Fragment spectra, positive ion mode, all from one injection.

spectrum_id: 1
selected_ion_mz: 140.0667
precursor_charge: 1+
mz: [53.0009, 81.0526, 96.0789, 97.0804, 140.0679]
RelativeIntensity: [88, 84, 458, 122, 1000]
annotation: [null, null, "C4H11NNa+ (loss of CO2)", null, "precursor"]
Annotation: Best ion formula, uncertain: C5H11NNaO2+. This scan alone may not settle the call. Estimated probability 0.82. RT 0.3 min.

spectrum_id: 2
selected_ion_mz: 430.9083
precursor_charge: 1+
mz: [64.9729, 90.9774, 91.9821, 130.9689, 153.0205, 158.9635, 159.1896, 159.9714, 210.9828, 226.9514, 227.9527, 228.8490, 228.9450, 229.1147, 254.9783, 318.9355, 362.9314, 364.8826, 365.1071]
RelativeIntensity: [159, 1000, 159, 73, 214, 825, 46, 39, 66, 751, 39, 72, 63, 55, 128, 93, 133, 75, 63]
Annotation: Reads as inorganic or metal-containing ion. Estimated probability 0.80. RT 0.3 min.

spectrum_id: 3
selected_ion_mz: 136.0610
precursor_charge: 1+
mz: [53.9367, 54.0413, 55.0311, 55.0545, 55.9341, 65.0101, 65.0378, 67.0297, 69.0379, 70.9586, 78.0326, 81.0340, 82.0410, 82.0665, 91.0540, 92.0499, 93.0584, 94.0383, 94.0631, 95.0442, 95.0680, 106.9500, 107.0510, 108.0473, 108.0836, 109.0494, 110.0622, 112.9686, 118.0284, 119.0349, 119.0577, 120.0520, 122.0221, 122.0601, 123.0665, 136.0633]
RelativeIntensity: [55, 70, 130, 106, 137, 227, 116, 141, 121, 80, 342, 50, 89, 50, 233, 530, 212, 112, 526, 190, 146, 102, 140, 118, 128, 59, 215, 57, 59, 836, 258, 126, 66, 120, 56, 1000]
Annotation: Mass differences fit NH3 to 119.0349. By mass alone: 82.0665 C5H8N+, 67.0297 C3H3N2+. RT 0.5 min.

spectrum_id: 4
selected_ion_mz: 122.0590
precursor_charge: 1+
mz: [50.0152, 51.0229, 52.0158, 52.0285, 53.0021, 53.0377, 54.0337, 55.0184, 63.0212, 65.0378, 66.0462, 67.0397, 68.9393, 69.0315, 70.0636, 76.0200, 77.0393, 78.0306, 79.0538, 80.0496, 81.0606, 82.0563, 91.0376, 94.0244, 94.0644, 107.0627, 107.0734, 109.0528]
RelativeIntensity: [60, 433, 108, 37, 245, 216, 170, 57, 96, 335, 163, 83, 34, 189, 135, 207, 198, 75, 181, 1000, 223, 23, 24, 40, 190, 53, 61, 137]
annotation: [null, "C4H3+ (loss of C3H5NO)", null, null, "C3HO+ (loss of C4H7N)", "C4H5+ (loss of C3H3NO)", "C3H4N+ (loss of C4H4O)", "C3H3O+ (loss of C4H5N)", "C5H3+ (loss of C2H5NO)", "C5H5+ (loss of C2H3NO)", null, null, null, null, null, null, "C6H5+ (loss of CH3NO)", null, "C6H7+ (loss of HNCO)", "C5H6N+ (loss of C2H2O)", null, null, null, null, "C6H8N+ (loss of CO)", null, null, null]
Annotation: Likely formula C7H7NO ([M+H]+, ion C7H8NO+). This scan alone may not settle the call. Estimated probability 0.74. RT 0.5 min.

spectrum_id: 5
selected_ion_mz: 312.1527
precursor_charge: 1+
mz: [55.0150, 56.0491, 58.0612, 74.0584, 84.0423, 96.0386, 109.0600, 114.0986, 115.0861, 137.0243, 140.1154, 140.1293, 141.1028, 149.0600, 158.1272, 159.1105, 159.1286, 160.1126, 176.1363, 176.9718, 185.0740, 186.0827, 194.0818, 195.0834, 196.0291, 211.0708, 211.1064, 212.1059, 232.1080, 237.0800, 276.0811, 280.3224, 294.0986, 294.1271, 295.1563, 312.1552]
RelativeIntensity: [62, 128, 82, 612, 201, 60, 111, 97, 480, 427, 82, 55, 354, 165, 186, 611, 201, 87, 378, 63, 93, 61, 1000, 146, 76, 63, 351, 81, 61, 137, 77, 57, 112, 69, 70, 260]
annotation: [null, "C3H6N+", null, "C3H8NO+", null, null, "C2H9N2O3+", null, "C5H11N2O+", "C7H5O3+", null, null, "C7H13N2O+", "C9H9O2+", "C7H16N3O+", null, null, null, null, null, null, null, "C10H12NO3+", null, null, "C9H11N2O4+", "C10H15N2O3+", null, "C12H14N3O2+ (loss of C2H8O3)", null, null, null, null, null, null, "precursor"]
Annotation: Best ion formula, uncertain: C14H22N3O5+. Estimated probability 0.63. RT 0.5 min.
Ranked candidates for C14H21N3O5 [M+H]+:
- CC(O)C(N)C(=O)NCCCNC(=O)c1cccc(O)c1O (in silico), p=11%
- something else, p=89%

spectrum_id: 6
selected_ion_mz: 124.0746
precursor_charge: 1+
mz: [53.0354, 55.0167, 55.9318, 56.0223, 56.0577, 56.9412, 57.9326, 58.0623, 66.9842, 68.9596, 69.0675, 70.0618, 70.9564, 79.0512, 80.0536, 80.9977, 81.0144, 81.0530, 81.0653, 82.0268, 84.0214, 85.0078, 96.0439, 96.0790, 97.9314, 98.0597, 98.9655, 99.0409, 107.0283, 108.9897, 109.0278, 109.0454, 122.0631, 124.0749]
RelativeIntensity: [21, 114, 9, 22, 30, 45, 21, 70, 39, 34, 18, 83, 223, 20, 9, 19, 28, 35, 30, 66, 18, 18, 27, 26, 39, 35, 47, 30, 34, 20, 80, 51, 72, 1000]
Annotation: Composition C7H10NO+; not identified further. This scan alone may not settle the call. RT 0.5 min.

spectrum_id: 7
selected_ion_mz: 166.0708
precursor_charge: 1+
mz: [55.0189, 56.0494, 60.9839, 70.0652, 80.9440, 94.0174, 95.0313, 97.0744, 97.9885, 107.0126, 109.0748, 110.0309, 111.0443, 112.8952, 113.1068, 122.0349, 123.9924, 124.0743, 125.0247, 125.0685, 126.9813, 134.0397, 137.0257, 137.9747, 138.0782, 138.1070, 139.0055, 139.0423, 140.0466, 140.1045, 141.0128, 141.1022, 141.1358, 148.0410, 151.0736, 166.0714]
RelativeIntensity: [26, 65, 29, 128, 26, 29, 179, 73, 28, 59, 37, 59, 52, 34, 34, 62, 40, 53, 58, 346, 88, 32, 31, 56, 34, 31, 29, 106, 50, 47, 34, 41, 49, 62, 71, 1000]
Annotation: By mass alone: 56.0494 C3H6N+. RT 0.6 min.

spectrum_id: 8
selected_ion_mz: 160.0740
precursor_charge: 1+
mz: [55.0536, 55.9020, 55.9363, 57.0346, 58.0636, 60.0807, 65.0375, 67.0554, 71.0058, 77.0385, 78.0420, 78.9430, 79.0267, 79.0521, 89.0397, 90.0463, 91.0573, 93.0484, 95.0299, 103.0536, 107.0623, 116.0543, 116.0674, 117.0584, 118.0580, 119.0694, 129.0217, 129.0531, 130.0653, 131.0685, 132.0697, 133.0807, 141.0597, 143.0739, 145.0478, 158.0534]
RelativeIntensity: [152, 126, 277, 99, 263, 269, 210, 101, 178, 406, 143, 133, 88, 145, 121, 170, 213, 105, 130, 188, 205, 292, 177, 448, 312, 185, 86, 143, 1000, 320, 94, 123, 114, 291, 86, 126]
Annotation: Best ion formula, uncertain: C10H10NO+. Some main peaks are unassigned, so the spectrum may be mixed. RT 0.6 min.

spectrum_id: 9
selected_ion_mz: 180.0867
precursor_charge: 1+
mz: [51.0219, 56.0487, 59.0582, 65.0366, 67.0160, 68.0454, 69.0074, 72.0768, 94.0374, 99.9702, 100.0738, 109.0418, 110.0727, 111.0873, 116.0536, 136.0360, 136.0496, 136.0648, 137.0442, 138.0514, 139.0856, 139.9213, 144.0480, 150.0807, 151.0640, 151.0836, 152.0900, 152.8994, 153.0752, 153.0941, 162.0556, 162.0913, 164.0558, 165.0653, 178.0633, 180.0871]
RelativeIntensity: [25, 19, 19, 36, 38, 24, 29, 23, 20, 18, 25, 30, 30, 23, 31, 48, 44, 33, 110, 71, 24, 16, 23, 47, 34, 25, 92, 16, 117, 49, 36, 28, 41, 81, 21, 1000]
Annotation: Mass differences fit HCN to 153.0752. By mass alone: 69.0074 C2HN2O+, 56.0487 C3H6N+. RT 0.7 min.

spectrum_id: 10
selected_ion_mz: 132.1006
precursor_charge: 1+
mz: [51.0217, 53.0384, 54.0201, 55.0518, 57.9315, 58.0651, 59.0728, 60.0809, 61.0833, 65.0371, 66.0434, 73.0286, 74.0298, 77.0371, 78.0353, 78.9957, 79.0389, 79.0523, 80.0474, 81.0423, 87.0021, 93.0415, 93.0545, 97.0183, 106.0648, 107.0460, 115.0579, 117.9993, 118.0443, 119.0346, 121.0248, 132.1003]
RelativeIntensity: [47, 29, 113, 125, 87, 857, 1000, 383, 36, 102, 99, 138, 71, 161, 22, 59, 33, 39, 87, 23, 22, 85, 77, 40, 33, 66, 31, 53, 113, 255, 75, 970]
annotation: ["C4H3+ (loss of C2H11NO2)", null, null, null, null, "C3H8N+ (loss of C3H6O2)", null, "C3H10N+ (loss of C3H4O2)", null, "C5H5+ (loss of CH9NO2)", null, "C3H5O2+ (loss of C3H9N)", null, null, null, null, null, null, null, null, null, null, null, null, null, null, null, null, null, null, null, "precursor"]
Annotation: Composition C6H14NO2+; not identified further. This scan alone may not settle the call. Estimated probability 0.98. RT 0.7 min.
Ranked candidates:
- (2-hydroxy-3-oxopropyl)-trimethylazanium, C[N+](C)(C)CC(O)C=O as [M]+, p=17%
- Beta-alanine betaine, C[N+](C)(C)CCC(=O)[O-] as [M+H]+, p=13%
- something else, p=70%

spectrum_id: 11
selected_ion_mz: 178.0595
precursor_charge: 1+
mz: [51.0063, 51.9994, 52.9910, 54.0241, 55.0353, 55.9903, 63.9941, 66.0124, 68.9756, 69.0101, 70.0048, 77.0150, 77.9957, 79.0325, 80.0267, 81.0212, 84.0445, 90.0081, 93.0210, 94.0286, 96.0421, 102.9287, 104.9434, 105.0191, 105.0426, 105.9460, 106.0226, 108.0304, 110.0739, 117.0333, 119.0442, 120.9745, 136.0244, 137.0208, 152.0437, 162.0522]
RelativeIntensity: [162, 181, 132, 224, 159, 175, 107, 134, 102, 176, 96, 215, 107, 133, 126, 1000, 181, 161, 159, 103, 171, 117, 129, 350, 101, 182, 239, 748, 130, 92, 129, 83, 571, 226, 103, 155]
annotation: [null, null, null, null, null, null, null, null, null, null, null, null, "C4NO+", null, null, null, "C4H6NO+ (loss of C4H2N2O)", "C4N3+ (loss of C4H8O2)", null, "C5H4NO+ (loss of C3H4N2O)", null, null, null, null, null, null, null, null, null, null, null, null, null, null, "C6H6N3O2+ (loss of C2H2)", null]
Annotation: Best ion formula, uncertain: C8H8N3O2+. This scan alone may not settle the call. Estimated probability 0.79. RT 0.8 min.

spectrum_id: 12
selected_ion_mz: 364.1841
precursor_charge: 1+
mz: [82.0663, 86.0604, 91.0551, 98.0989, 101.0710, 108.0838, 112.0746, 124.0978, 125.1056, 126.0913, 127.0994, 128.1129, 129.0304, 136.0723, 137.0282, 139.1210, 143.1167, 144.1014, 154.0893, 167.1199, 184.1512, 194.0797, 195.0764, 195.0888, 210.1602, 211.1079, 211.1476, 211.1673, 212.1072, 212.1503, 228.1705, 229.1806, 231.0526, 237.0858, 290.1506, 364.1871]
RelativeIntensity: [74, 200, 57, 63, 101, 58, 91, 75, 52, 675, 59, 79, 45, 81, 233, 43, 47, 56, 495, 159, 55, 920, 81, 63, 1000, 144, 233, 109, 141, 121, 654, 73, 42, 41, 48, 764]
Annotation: By mass alone: 101.0710 C4H9N2O+, 86.0604 C4H8NO+, 82.0663 C5H8N+. RT 0.9 min.

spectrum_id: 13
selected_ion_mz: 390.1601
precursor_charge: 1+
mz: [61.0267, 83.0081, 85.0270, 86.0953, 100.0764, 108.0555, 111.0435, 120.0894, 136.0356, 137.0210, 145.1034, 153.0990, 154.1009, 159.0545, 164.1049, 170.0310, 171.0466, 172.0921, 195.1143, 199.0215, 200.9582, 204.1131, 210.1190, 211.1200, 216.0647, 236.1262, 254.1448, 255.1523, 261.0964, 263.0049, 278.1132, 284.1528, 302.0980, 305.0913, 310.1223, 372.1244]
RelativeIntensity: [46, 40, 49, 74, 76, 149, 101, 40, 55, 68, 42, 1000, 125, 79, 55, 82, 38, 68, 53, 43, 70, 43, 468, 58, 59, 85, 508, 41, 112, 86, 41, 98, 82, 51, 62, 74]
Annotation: By mass alone: 86.0953 C5H12N+. RT 1.0 min.

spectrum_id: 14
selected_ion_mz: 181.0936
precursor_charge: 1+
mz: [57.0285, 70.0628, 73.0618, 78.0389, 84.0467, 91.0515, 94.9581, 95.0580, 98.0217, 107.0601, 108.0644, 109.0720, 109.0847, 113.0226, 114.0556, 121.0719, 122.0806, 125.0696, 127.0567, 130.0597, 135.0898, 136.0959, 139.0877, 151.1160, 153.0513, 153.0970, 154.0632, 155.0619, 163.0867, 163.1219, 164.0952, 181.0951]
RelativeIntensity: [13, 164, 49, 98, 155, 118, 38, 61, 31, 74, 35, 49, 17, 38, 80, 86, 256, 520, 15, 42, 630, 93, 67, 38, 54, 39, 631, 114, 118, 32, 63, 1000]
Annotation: Mass differences fit C2H4O2 to 121.0719. By mass alone: 122.0806 C4H12NO3+, 114.0556 C5H8NO2+. RT 1.1 min.

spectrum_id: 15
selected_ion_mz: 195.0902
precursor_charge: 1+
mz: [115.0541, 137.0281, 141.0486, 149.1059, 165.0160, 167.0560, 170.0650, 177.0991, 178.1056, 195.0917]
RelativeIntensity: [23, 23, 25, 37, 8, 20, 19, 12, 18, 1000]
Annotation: Best ion formula, uncertain: C13H11N2+. This scan alone may not settle the call. RT 1.1 min.

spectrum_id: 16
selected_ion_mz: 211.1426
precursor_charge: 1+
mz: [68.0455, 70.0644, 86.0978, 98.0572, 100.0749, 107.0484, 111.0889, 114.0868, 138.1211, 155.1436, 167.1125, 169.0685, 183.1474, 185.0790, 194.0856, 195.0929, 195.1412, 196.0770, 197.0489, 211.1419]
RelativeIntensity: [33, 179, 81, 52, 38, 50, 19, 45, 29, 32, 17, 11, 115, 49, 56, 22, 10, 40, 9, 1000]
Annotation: [M+H]+ of C11H18N2O2; a weak lead is Cyclo(proline-leucine), CC(C)CC1NC(=O)C2CCCN2C1=O or something close to it. RT 1.2 min.

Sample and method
Organism: Antarctic bacteria
Instrument: Agilent QTOF
Run details: medium: R2YE; treatment: sodium nitroprusside (SNP)
Study: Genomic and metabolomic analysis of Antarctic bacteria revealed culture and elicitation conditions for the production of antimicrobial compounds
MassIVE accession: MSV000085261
